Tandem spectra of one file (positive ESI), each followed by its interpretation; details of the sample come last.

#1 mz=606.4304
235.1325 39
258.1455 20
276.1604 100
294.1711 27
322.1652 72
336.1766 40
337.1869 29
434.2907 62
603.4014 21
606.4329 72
Unassigned. Observed at 592 s.

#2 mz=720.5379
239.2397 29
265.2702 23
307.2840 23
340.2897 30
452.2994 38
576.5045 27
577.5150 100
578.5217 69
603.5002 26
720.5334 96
No annotation. Observed at 711 s.

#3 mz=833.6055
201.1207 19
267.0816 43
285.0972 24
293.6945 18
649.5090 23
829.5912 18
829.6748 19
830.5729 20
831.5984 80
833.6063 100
No confident match or formula. Observed at 711 s.

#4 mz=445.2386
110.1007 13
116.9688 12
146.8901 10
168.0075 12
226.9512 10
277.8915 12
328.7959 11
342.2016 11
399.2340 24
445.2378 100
Losses from the precursor: CH2O2 to 399.2340. Observed at 778 s.

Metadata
Organism listed for the study: Homo sapiens
Acquired on: maXis
Preparation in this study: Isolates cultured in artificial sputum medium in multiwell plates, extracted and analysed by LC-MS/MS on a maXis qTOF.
Sample: medium: artificial sputum medium; material: culture
Data set: CF Strains ASM Media
MassIVE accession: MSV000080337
